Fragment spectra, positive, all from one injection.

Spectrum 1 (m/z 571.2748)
less abundant: 72.0812 [C4H10N+] / 95.0493 [C6H7O+] / 95.0857 [C7H11+] / 107.0857 [C8H11+] / 109.0650 [C7H9O+] / 116.0708 [C5H10NO2+] / 120.0810 [C8H10N+] / 138.0528 [C5H9NNaO2+] / 147.0444 [C9H7O2+] / 162.0551 [C9H8NO2+] / 177.0548 [C10H9O3+] / 188.0685 [C9H11NNaO2+] / 204.0868 [C8H14NO5+] / 301.1527 [C15H22N2NaO3+] / 317.1710 [C14H25N2O6+] / 399.2090 / 571.2736 [C27H40N4NaO8+ (precursor)] | abundant: 70.0656 [C4H8N+] / 86.0966 [C5H12N+] / 215.1393 [C10H19N2O3+] / 312.1922 [C15H26N3O4+] / 398.2059 [C20H29N3NaO4+ loss of C7H11NO4]
Assignment: Ion C27H40N4NaO8+, likely [M+Na]+ of C27H40N4O8; structure open. This ion alone may not settle the call. RT = 169 s

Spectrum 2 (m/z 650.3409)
low abundance: 145.0974 [C6H13N2O2+] / 162.0552 [C9H8NO2+] / 203.1028 [C8H15N2O4+] / 241.1546 [C12H21N2O3+] / 264.1429 / 316.1876 [C14H26N3O5+] | less abundant: 70.0656 [C4H8N+] / 86.0967 [C5H12N+] / 104.1072 [C5H14NO+] / 120.0810 [C8H10N+] / 184.0736 [C9H12O4+•] / 195.1494 [C11H19N2O+] / 213.1601 [C11H21N2O2+] / 229.1187 [C10H17N2O4+] / 263.1395 [C14H19N2O3+] / 274.1400 [C11H20N3O5+] / 342.2022 [C16H28N3O5+] / 360.2135 [C16H30N3O6+] / 388.2082 [C17H30N3O7+] | abundant: 100.0759 [C5H10NO+] / 116.0708 [C5H10NO2+] / 247.1293 [C10H19N2O5+]
Assignment: Ion C31H48N5O10+, likely [M+H]+ of C31H47N5O10; structure open. RT = 170 s

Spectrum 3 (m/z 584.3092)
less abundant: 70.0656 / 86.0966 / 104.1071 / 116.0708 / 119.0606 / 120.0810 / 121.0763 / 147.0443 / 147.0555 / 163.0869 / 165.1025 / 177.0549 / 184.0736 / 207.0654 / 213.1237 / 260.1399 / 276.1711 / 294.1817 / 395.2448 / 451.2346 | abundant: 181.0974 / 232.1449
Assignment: By mass alone: 165.1025 C9H13N2O+, 121.0763 C7H9N2+, 120.0810 C8H10N+, 119.0606 C7H7N2+, 116.0708 C5H10NO2+, 104.1071 C5H14NO+, 86.0966 C5H12N+, 70.0656 C4H8N+. Commonly read as 120.0810 (phenylalanine immonium), 104.1071 (choline), 70.0656 (proline immonium), though other structures fit. Ranked ion formulas (unconfirmed): C30H42N5O7+ (score 0.16, explains 100%). RT = 170 s

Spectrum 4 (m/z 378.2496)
less abundant: 79.0546 [C6H7+] / 97.0650 [C6H9O+] / 97.1014 [C7H13+] / 119.0858 [C9H11+] / 121.1014 [C9H13+] / 122.0273 / 123.0806 [C8H11O+] / 133.1015 [C10H13+] / 135.0807 [C9H11O+] / 145.1014 [C11H13+] | abundant: 67.0547 [C5H7+] / 81.0702 [C6H9+] / 86.0967 / 93.0701 [C7H9+] / 95.0493 [C6H7O+] / 95.0857 [C7H11+] / 107.0857 [C8H11+] / 109.0650 [C7H9O+] / 109.1014 [C8H13+] / 120.0810 / 289.1804 [C18H25O3+ loss of H11NO4] / 307.1910 [C18H27O4+ loss of H9NO3]
Assignment: Best ion formula, uncertain: C18H36NO7+. RT = 171 s

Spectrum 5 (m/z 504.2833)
low abundance: 70.0655 [C4H8N+] / 85.0287 [C4H5O2+] / 86.0967 [C5H12N+] / 102.0916 [C5H12NO+] / 109.0287 [C6H5O2+] / 116.0709 [C5H10NO2+] / 147.0636 / 213.1236 [C10H17N2O3+] / 215.1758 [C11H23N2O2+] / 318.0977 [C16H16NO6+ loss of C9H22N4] | less abundant: 174.0553 [C10H8NO2+] / 192.0658 [C10H10NO3+] | abundant: 146.0603 [C9H8NO+]
Assignment: Best ion formula, uncertain: C25H38N5O6+. A better scan would help confirm this. RT = 171 s

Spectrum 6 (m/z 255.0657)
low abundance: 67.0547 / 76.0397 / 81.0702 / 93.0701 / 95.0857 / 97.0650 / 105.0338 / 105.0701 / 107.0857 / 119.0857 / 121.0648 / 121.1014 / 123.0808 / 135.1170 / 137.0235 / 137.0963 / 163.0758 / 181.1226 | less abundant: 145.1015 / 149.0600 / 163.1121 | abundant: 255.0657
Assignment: Best ion formula, uncertain: C15H11O4+. A better scan would help confirm this. RT = 172 s

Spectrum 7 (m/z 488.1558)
low abundance: 70.0655 [C4H8N+] / 109.0286 [C6H5O2+] / 120.0810 [C8H10N+] / 147.0636 / 177.0549 [C10H9O3+] / 197.0812 [C10H13O4+] / 213.1236 / 293.1280 | less abundant: 174.0553 [C10H8NO2+] / 192.0658 [C10H10NO3+] | abundant: 146.0603 [C9H8NO+]
Assignment: Ion C24H26NO10+, likely [M+H]+ of C24H25NO10; structure open. RT = 173 s

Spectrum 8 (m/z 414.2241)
low abundance: 117.0741 / 220.1337 [C13H18NO2+ loss of C6H14N2O5] / 237.1600 [C13H21N2O2+ loss of C6H11NO5] / 250.1442 [C14H20NO3+ loss of C5H12N2O4] / 267.1707 [C14H23N2O3+ loss of C5H9NO4] | less abundant: 70.0656 [C4H8N+] / 72.0812 [C4H10N+] | abundant: 86.0967 [C5H12N+] / 116.0708 [C5H10NO2+]
Assignment: Ion C19H32N3O7+, likely [M+H]+ of C19H31N3O7; structure open. RT = 173 s

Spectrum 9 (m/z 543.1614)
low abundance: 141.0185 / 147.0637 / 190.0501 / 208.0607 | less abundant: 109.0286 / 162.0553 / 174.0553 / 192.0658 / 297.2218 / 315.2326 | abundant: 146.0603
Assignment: By mass alone: 141.0185 C6H5O4+, 109.0286 C6H5O2+. RT = 173 s

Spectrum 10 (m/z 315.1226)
low abundance: 116.0708 / 150.0633 / 170.0273 / 226.0902 | less abundant: 105.0337 [C7H5O+] / 255.1133 | abundant: 149.0600 [C9H9O2+ loss of C9H10O3]
Assignment: [M+H]+ of C18H18O5; a weak lead is Diethylene glycol dibenzoate, O=C(OCCOCCOC(=O)c1ccccc1)c1ccccc1 or something close to it. A better scan would help confirm this. RT = 173 s.
Possible structures for C18H18O5 [M+H]+ (probability): Diethylene glycol dibenzoate, O=C(OCCOCCOC(=O)c1ccccc1)c1ccccc1 0.40; none of these 0.60

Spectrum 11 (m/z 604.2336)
low abundance: 72.0812 [C4H10N+] / 81.0337 [C5H5O+] / 85.0286 [C4H5O2+] / 95.0493 [C6H7O+] / 104.1072 [C5H14NO+] / 126.0222 [C2H8NO3S+] / 147.0443 [C9H7O2+] / 178.0584 / 187.1443 [C9H19N2O2+] / 266.1588 / 297.1816 [C15H25N2O4+] / 323.1611 [C16H23N2O5+] | less abundant: 70.0656 [C4H8N+] / 86.0967 [C5H12N+] / 116.0709 [C5H10NO2+] / 120.0811 [C8H10N+] / 145.0286 [C9H5O2+] / 184.0735 [C9H12O4+•] / 200.0919 [C9H14NO4+] / 263.1394 [C14H19N2O3+] / 265.1551 [C14H21N2O3+] | abundant: 177.0549 [C10H9O3+]
Assignment: Ion C29H38N3O9S+, likely [M+H]+ of C29H37N3O9S; structure open. RT = 174 s.
Possible structures for C29H37N3O9S [M+H]+ (probability): COc1cc(C=CC(=O)NCCCCNC(=O)CC(SCC(NC(C)=O)C(=O)O)c2ccc(O)c(OC)c2)ccc1O (in silico) 0.20; none of these 0.80

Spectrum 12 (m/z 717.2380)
low abundance: 107.0686 / 147.0918 [C9H11N2+] / 151.0869 [C8H11N2O+] / 173.0712 [C10H9N2O+] / 175.0869 [C10H11N2O+] / 306.1245 / 307.1117 / 333.0909 / 334.1190 | less abundant: 128.0531 [C6H10NS+] / 160.0430 [C6H10NO2S+] / 174.0587 [C7H12NO2S+] / 191.0852 / 201.0660 / 324.1381 | abundant: 106.0653 [C7H8N+]
Assignment: [M+H]+ of C32H40N6O9S2; a weak lead is CC1(C)SC(CN(C(=O)O)C(=O)C(NC(=O)C(NC(=O)C(N)c2ccccc2)C2NC(C(=O)O)C(C)(C)S2)c2ccccc2)NC1C(=O)O or something close to it. Likely class: Carboxylic acids and derivatives. RT = 175 s.
Possible structures for C32H40N6O9S2 [M+H]+ (probability): CC1(C)SC(CN(C(=O)O)C(=O)C(NC(=O)C(NC(=O)C(N)c2ccccc2)C2NC(C(=O)O)C(C)(C)S2)c2ccccc2)NC1C(=O)O 0.40; CC1(C)SC(C(NC(=O)C(NC(=O)C(NC(=O)C(N)c2ccccc2)C2NC(C(=O)O)C(C)(C)S2)c2ccccc2)C(=O)O)NC1C(=O)O 0.16; none of these 0.44

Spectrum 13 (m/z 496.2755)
low abundance: 97.0650 [C6H9O+] | less abundant: 70.0655 [C4H8N+] / 81.0703 [C6H9+] / 86.0967 [C5H12N+] / 95.0857 [C7H11+] / 116.0709 [C5H10NO2+] / 133.1013 [C10H13+] / 146.0603 [C9H8NO+] / 147.0443 [C9H7O2+] / 149.0965 [C10H13O+] / 177.0550 [C10H9O3+] / 181.0498 [C9H9O4+] / 196.0277 [C5H10NO5S+] / 208.0639 [C7H14NO4S+] / 229.1551 / 286.1889 / 303.0867 / 303.1961 [C19H27O3+ loss of C7H15NO3S] / 335.2376 [C24H31O+ loss of C2H11NO5S] | abundant: 126.0222 [C2H8NO3S+] / 165.0914 [C10H13O2+] / 285.1854 [C19H25O2+]
Assignment: Best ion formula, uncertain: C26H42NO6S+. A better scan would help confirm this. RT = 176 s.
Possible structures (probability): CC(CCC(=O)NCCS(=O)(=O)O)C1CCC2C3CCC4CC(=O)CCC4(C)C3=CC(O)C12C as [M+H]+ (in silico) 0.07; CC(CCC(=O)NCCS(=O)(=O)O)C1CCC2C3C(O)CC4CC(=O)CCC4(C)C3CC(O)C12C as [M+H-H2O]+ 0.06; none of these 0.87

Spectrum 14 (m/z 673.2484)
low abundance: 107.0687 / 147.0919 [C9H11N2+] / 151.0869 [C8H11N2O+] / 306.1247 [C18H16N3O2+] / 307.1115 / 325.1412 / 333.0908 / 334.1191 | less abundant: 128.0531 [C6H10NS+] / 160.0430 [C6H10NO2S+] / 174.0587 [C7H12NO2S+] / 175.0868 [C10H11N2O+] / 191.0852 / 201.0660 / 324.1380 | abundant: 106.0653 [C7H8N+]
Assignment: [M+H]+ of C31H40N6O7S2; a weak lead is CC1(C)SC(CNC(=O)C(NC(=O)C(NC(=O)C(N)c2ccccc2)C2NC(C(=O)O)C(C)(C)S2)c2ccccc2)NC1C(=O)O or something close to it. RT = 177 s.
Possible structures for C31H40N6O7S2 [M+H]+ (probability): CC1(C)SC(CNC(=O)C(NC(=O)C(NC(=O)C(N)c2ccccc2)C2NC(C(=O)O)C(C)(C)S2)c2ccccc2)NC1C(=O)O 0.41; none of these 0.59

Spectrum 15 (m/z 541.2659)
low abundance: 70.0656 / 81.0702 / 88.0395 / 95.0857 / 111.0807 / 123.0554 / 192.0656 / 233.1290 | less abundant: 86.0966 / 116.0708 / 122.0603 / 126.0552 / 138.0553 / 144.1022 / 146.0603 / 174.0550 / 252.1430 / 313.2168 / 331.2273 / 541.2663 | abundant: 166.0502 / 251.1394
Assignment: By mass alone: 144.1022 C7H14NO2+, 138.0553 C7H8NO2+, 126.0552 C6H8NO2+, 123.0554 C6H7N2O+, 122.0603 C7H8NO+, 116.0708 C5H10NO2+, 111.0807 C7H11O+, 95.0857 C7H11+, 88.0395 C3H6NO2+, 86.0966 C5H12N+, 81.0702 C6H9+, 70.0656 C4H8N+. Commonly read as 86.0966 (leucine or isoleucine immonium), though other structures fit. RT = 177 s

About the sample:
Organism: Mus musculus
Instrument: Q Exactive
Run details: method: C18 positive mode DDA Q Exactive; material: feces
Study: Maternal Infant Mouse Antibiotics
Tags: antibiotics, milk
